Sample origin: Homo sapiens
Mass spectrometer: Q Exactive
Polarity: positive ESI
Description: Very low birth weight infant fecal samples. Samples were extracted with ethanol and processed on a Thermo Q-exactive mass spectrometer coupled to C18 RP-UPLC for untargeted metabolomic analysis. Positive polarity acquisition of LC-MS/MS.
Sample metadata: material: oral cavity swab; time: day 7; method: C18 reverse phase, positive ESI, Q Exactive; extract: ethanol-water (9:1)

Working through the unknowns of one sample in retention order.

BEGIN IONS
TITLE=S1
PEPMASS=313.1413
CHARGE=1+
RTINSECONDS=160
211.0754 100 C14H11O2+
209.1171 78 C12H17O3+
107.0855 51 C8H11+
237.0909 46 C16H13O2+ (loss of C3H8O2)
277.1205 44 C19H17O2+ (loss of 2 H2O)
127.1117 42 C8H15O+
123.0804 40
71.0494 38 C4H7O+
125.0596 37 C7H9O2+
95.0855 37 C7H11+
194.1621 34
125.0960 33
93.0698 32 C7H9+
99.0440 32 C5H7O2+
121.1011 31
81.0700 30 C6H9+
155.1066 29 C9H15O2+
169.0860 29 C9H13O3+
END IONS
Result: Ion formula probably C19H21O4+. This ion alone may not settle the call.

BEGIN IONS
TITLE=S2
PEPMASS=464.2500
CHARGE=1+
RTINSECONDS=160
139.0753 100 C8H11O2+
227.1279 96 C12H19O4+
167.0703 64 C9H11O3+
245.1381 61 C12H21O5+
125.0961 35
429.2107 31 C21H33O9+ (loss of H2O + NH3)
189.1121 29 C9H17O4+
411.2005 24 C21H31O8+ (loss of 2 H2O + NH3)
241.1068 22 C12H17O5+
97.1012 20 C7H13+
111.0804 16 C7H11O+
93.0698 15 C7H9+
259.1172 14 C12H19O6+
228.1310 12
107.0855 12 C8H11+
121.0648 10 C8H9O+
246.1416 9
171.1018 8 C9H15O3+
END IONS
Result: Ion formula probably C21H38NO10+.

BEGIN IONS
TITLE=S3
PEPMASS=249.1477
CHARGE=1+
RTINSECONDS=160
249.1466 100 C15H21O3+ precursor
121.1011 22
145.1012 20 C11H13+
191.1065 18 C12H15O2+ (loss of C3H6O)
99.0440 17 C5H7O2+
163.1118 17 C11H15O+ (loss of C4H6O2)
161.0949 16
109.0648 16 C7H9O+
147.1168 16 C11H15+
231.1382 15 C15H19O2+ (loss of H2O)
81.0699 13 C6H9+
107.0856 13 C8H11+
105.0699 13 C8H9+
95.0856 12 C7H11+
119.0856 12 C9H11+
133.1011 12
189.1274 11 C13H17O+ (loss of C2H4O2)
173.0961 11 C12H13O+ (loss of C3H8O2)
END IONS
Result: Composition C15H21O3+; not identified further. This scan alone may not settle the call.

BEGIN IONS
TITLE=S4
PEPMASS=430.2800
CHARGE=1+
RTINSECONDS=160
139.0753 100 C8H11O2+
125.0960 83
97.1011 57 C7H13+
167.0702 44 C9H11O3+
107.0854 37 C8H11+
189.1120 37 C9H17O4+
227.1276 34 C12H19O4+
93.0698 33 C7H9+
99.0440 31 C5H7O2+
111.0803 28 C7H11O+
95.0855 28 C7H11+
123.0803 28
83.0856 24 C6H11+
121.0647 24 C8H9O+
209.1171 23 C12H17O3+
143.1067 22 C8H15O2+
127.0753 21 C7H11O2+
109.0647 21 C7H9O+
END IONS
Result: C22H40NO7+; most likely C22H36O7 as [M+NH4]+. No structure assigned.

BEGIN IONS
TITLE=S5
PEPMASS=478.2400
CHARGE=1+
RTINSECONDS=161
107.0491 100 C7H7O+
281.1530 73 C19H21O2+
125.0961 70
99.0440 40 C5H7O2+
227.1275 40 C12H19O4+
107.0854 36 C8H11+
123.0804 35
135.0803 33
93.0699 32 C7H9+
59.0496 32 C3H7O+
153.0910 31 C9H13O2+
95.0854 29 C7H11+
109.0648 29 C7H9O+
95.0490 29 C6H7O+
83.0492 28 C5H7O+
121.1011 27
149.0963 26 C10H13O+
245.1375 25 C12H21O5+
END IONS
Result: C25H36NO8+; most likely C25H32O8 as [M+NH4]+. No structure assigned. This scan alone may not settle the call.

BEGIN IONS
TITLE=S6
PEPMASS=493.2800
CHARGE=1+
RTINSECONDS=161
493.2803 100 C27H41O8+ precursor
125.0961 25
227.1278 18 C12H19O4+
245.1372 16 C12H21O5+
107.0855 14 C8H11+
149.0962 13 C10H13O+
95.0491 12 C6H7O+
189.1119 12 C9H17O4+
123.0804 12
99.0440 12 C5H7O2+
59.0496 11 C3H7O+
135.0805 11
95.0855 10 C7H11+
93.0699 10 C7H9+
121.1014 10
109.0646 10 C7H9O+
97.1011 8 C7H13+
111.0804 8 C7H11O+
END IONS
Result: Ion formula probably C27H41O8+.

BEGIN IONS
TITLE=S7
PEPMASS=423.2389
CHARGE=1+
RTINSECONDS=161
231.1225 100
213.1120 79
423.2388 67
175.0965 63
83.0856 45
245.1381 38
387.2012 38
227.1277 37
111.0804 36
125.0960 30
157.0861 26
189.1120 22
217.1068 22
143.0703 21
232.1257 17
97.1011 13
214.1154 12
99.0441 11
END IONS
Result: Low-mass fragments fit 97.1011 C7H13+, 83.0856 C6H11+. Ranked ion formulas (unconfirmed): C23H35O7+ 0.32. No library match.

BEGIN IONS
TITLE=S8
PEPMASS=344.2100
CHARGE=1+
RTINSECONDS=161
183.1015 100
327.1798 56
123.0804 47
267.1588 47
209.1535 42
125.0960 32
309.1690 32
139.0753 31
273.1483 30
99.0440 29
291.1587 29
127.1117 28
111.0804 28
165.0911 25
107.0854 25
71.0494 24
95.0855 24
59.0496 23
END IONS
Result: Low-mass fragments fit 107.0854 C8H11+, 95.0855 C7H11+, 59.0496 C3H7O+. Formula: undetermined. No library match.

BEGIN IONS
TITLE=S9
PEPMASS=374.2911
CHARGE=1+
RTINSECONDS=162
311.2208 100 C18H31O4+ (loss of C2H9NO)
211.1691 83 C13H23O2+
293.2103 70 C18H29O3+ (loss of C2H11NO2)
125.0961 61
193.1586 55 C13H21O+
127.1117 50 C8H15O+
99.0440 46 C5H7O2+
107.0855 44 C8H11+
155.1066 42 C9H15O2+
123.0804 35
275.2000 33 C18H27O2+ (loss of C2H13NO3)
169.1222 30 C10H17O2+
109.1011 28 C8H13+
133.1011 27
71.0494 27 C4H7O+
85.0648 25 C5H9O+
175.1481 25 C13H19+
109.0647 24 C7H9O+
END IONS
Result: C20H40NO5+; most likely C20H36O5 as [M+NH4]+. No structure assigned. This scan alone may not settle the call.

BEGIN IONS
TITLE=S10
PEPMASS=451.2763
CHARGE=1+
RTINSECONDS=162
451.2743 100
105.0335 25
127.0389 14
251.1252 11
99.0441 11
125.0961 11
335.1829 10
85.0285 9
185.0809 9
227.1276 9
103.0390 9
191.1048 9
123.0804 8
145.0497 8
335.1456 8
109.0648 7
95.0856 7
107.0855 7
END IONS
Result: Low-mass fragments fit 107.0855 C8H11+, 103.0390 C4H7O3+, 95.0856 C7H11+, 85.0285 C4H5O2+. Formula: undetermined. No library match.

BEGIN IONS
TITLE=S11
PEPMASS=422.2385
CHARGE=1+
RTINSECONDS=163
227.1278 100 C12H19O4+
213.1121 90 C11H17O4+
387.2013 90 C19H31O8+ (loss of H2O + NH3)
143.0703 44 C7H11O3+
245.1381 43 C12H21O5+
125.0960 42
83.0856 41 C6H11+
217.1070 40 C10H17O5+
175.0965 37 C8H15O4+
231.1225 36 C11H19O5+
189.1121 34 C9H17O4+
199.0965 34 C10H15O4+
111.0804 29 C7H11O+
97.1012 24 C7H13+
388.2047 21
157.0860 20 C8H13O3+
69.0701 19 C5H9+
125.0597 16 C7H9O2+
END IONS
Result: Ion formula probably C19H36NO9+.

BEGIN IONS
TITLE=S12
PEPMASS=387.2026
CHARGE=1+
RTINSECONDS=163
83.0856 100 C6H11+
143.0703 99 C7H11O3+
125.0961 83
69.0702 66 C5H9+
97.1012 63 C7H13+
111.0804 53 C7H11O+
175.0966 43 C8H15O4+
387.2027 43 C19H31O8+ precursor
189.1121 41 C9H17O4+
55.0547 35 C4H7+
97.0648 32 C6H9O+
227.1277 32 C12H19O4+
107.0855 27 C8H11+
213.1120 26 C11H17O4+
125.0597 25 C7H9O2+
79.0544 23 C6H7+
99.0440 22 C5H7O2+
93.0699 19 C7H9+
END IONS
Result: Ion formula probably C19H31O8+. This scan alone may not settle the call.

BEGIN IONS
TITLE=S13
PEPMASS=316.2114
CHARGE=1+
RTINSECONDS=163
281.1743 100 C16H25O4+ (loss of H2O + NH3)
149.0598 91 C9H9O2+
127.1117 69 C8H15O+
155.1066 60 C9H15O2+
263.1638 55 C16H23O3+ (loss of 2 H2O + NH3)
195.1015 46
99.0440 46 C5H7O2+
245.1534 38 C16H21O2+ (loss of H9NO3)
177.0910 31
74.0602 26
71.0494 24 C4H7O+
107.0491 21 C7H7O+
105.0335 21 C7H5O+
282.1776 20
200.0918 18 C9H14NO4+
183.1017 17 C10H15O3+
95.0491 17 C6H7O+
81.0700 16 C6H9+
END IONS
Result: Ion formula probably C16H30NO5+.

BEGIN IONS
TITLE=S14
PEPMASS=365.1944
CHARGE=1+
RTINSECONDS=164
365.1933 100 C20H29O6+ precursor
259.1326 69 C16H19O3+
99.0441 22 C5H7O2+
149.0598 16 C9H9O2+
95.0492 15 C6H7O+
195.0997 14
109.0648 14 C7H9O+
260.1360 13
95.0855 13 C7H11+
165.0909 13 C10H13O2+
347.1849 13 C20H27O5+ (loss of H2O)
123.0804 13
85.0649 11 C5H9O+
277.1433 11 C16H21O4+ (loss of C4H8O2)
93.0699 10 C7H9+
107.0855 10 C8H11+
125.0962 10
135.0804 9
END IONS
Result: Composition C20H29O6+; not identified further. This scan alone may not settle the call.

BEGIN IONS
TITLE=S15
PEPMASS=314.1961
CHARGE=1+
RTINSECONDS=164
149.0598 100 C9H9O2+
125.0961 90
209.1172 86 C12H17O3+
107.0855 41 C8H11+
93.0699 25 C7H9+
95.0855 25 C7H11+
125.0597 25 C7H9O2+
59.0496 23 C3H7O+
121.1011 23
97.0284 22 C5H5O2+
109.0648 21 C7H9O+
81.0700 20 C6H9+
71.0494 19 C4H7O+
145.1011 18 C11H13+
105.0699 18 C8H9+
107.0491 18 C7H7O+
95.0491 17 C6H7O+
163.1117 17 C11H15O+
END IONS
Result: Ion formula probably C16H28NO5+. This ion alone may not settle the call.

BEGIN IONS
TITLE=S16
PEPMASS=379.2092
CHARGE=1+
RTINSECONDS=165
379.2102 100 C19H32NaO6+ precursor
59.0496 28 C3H7O+
125.0961 26
99.0440 21 C5H7O2+
95.0855 20 C7H11+
107.0855 19 C8H11+
263.1253 17 C13H20NaO4+
123.0804 17
109.0648 16 C7H9O+
83.0493 15 C5H7O+
153.0910 15 C9H13O2+
81.0700 15 C6H9+
109.1012 14 C8H13+
127.1117 14 C8H15O+
101.0597 14 C5H9O2+
93.0699 14 C7H9+
71.0494 13 C4H7O+
155.1067 13 C9H15O2+
END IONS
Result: Ion formula probably C19H32NaO6+. This ion alone may not settle the call.

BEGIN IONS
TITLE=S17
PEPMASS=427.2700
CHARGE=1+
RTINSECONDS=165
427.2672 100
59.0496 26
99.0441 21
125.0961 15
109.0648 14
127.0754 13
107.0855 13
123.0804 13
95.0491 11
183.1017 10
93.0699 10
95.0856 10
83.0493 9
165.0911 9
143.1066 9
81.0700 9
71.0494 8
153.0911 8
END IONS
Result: Low-mass fragments fit 107.0855 C8H11+, 95.0856 C7H11+, 93.0699 C7H9+, 81.0700 C6H9+, 59.0496 C3H7O+. Ranked ion formulas (unconfirmed): C23H39O7+ 0.46; C24H35N4O3+ 0.08. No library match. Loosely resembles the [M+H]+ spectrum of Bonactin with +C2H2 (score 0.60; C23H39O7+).

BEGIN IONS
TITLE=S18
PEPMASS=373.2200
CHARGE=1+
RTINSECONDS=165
83.0856 100 C6H11+
125.0961 62
97.1012 49 C7H13+
111.0804 43 C7H11O+
175.0966 39 C8H15O4+
55.0547 35 C4H7+
107.0855 27 C8H11+
373.2232 26 C19H33O7+ precursor
311.2209 20 C18H31O4+ (loss of CH2O3)
189.1123 19 C9H17O4+
293.2104 18 C18H29O3+ (loss of CH4O4)
211.1691 17 C13H23O2+
157.0860 17 C8H13O3+
245.1379 17 C12H21O5+
69.0701 16 C5H9+
129.0910 16 C7H13O2+
79.0544 15 C6H7+
93.0699 13 C7H9+
END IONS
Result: C19H33O7+; most likely C19H32O7 as [M+H]+. No structure assigned.

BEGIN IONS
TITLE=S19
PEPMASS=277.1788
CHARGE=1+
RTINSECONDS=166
99.0440 100 C5H7O2+
95.0855 69 C7H11+
93.0699 63 C7H9+
107.0855 59 C8H11+
121.1011 56
81.0700 50 C6H9+
133.1011 49
149.1325 47 C11H17+
147.1168 45 C11H15+
125.0598 45 C7H9O2+
277.1794 44 C15H26NaO3+ precursor
109.1012 42 C8H13+
145.1012 36 C11H13+
125.0961 36
119.0856 35 C9H11+
159.1169 35 C12H15+
173.1326 32 C13H17+
105.0699 32 C8H9+
END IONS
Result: Ion formula probably C15H26NaO3+.

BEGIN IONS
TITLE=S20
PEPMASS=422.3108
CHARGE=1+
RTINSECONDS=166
269.1743 100
81.0700 44 C6H9+
229.1433 39 C12H21O4+
149.1324 38 C11H17+
67.0545 34 C5H7+
93.0698 32 C7H9+
159.1168 31 C12H15+
177.1273 30 C12H17O+
109.1011 24 C8H13+
277.2155 20 C18H29O2+
95.0854 19 C7H11+
107.0854 18 C8H11+
351.2531 18 C21H35O4+ (loss of H9NO3)
270.1777 17
173.1173 17 C9H17O3+
83.0856 16 C6H11+
195.1378 16 C12H19O2+
99.0804 16 C6H11O+
END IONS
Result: Composition C21H44NO7+; not identified further. Likely class: Fatty Acyls.

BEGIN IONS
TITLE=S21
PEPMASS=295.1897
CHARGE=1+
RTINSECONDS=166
209.1172 100 C12H17O3+ (loss of C5H10O)
125.0597 26 C7H9O2+
127.1117 20 C8H15O+
163.1118 16 C11H15O+
191.1066 16 C12H15O2+
210.1206 14
181.1223 11 C11H17O2+
121.1011 11
95.0855 11 C7H11+
155.1066 9 C9H15O2+
71.0494 9 C4H7O+
69.0337 7 C4H5O+
277.1794 7 C17H25O3+ (loss of H2O)
295.1889 6 C17H27O4+ precursor
135.1167 6 C10H15+
197.1171 6 C11H17O3+ (loss of C6H10O)
97.0648 5 C6H9O+
123.0804 4
END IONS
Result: C17H27O4+; most likely C17H26O4 as [M+H]+. No structure assigned.

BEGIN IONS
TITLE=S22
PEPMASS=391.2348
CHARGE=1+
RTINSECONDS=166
83.0856 100 C6H11+
125.0961 72
373.2226 67 C19H33O7+ (loss of H2O)
245.1381 64 C12H21O5+
111.0804 54 C7H11O+
97.1012 53 C7H13+
189.1121 48 C9H17O4+
175.0966 43 C8H15O4+
55.0547 36 C4H7+
227.1278 30 C12H19O4+
129.0909 28 C7H13O2+
355.2117 24 C19H31O6+ (loss of 2 H2O)
231.1225 23 C11H19O5+
213.1121 22 C11H17O4+
107.0855 22 C8H11+
157.0860 21 C8H13O3+
203.1275 20 C10H19O4+
217.1433 19 C11H21O4+
END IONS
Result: Ion formula probably C19H35O8+.

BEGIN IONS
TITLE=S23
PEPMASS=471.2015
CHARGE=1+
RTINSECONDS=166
309.1478 100 C20H21O3+
310.1512 23
137.0597 21 C8H9O2+
162.0677 18 C10H10O2+•
133.0647 17 C9H9O+
107.0491 17 C7H7O+
161.0598 14 C10H9O2+
125.0961 12
235.0754 12 C16H11O2+
99.0441 12 C5H7O2+
109.0648 11 C7H9O+
147.0805 10 C10H11O+
185.0962 10 C13H13O+
95.0491 9 C6H7O+
127.0754 9 C7H11O2+
107.0856 9 C8H11+
163.0754 8 C10H11O2+
277.1214 8 C19H17O2+
END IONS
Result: Ion formula probably C26H31O8+.

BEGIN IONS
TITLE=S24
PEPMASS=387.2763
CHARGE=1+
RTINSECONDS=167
277.2156 100 C18H29O2+
81.0700 76 C6H9+
125.0961 70
93.0699 69 C7H9+
109.1012 69 C8H13+
95.0855 68 C7H11+
107.0855 66 C8H11+
99.0440 59 C5H7O2+
67.0545 57 C5H7+
351.2160 50
121.1011 49
111.0804 48 C7H11O+
165.1274 46 C11H17O+
369.2643 45 C21H37O5+ (loss of H2O)
147.1168 43 C11H15+
123.0804 43
83.0856 40 C6H11+
133.1012 40
END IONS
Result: C21H39O6+; most likely C21H38O6 as [M+H]+. No structure assigned.

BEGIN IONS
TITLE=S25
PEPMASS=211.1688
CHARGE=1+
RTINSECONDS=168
149.0597 100
99.0440 82 C5H7O2+
135.1167 79 C10H15+ (loss of C3H8O2)
105.0335 63
175.1481 47 C13H19+ (loss of 2 H2O)
133.1011 38
125.0960 31
71.0494 23 C4H7O+
119.0855 22
107.0854 20 C8H11+
95.0855 18 C7H11+
93.0699 18 C7H9+
141.0909 17 C8H13O2+ (loss of C5H10)
99.0804 14 C6H11O+
81.0700 13 C6H9+
150.0631 12
71.0858 11 C5H11+
136.1202 9
END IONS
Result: C13H23O2+; most likely C13H22O2 as [M+H]+. No structure assigned.
